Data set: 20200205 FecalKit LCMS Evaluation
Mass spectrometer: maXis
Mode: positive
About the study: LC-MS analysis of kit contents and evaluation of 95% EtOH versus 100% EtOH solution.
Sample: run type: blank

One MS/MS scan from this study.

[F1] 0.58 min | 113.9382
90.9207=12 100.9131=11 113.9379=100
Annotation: Reads as inorganic or metal-containing ion. This scan alone may not settle the call. Confidence 0.69.
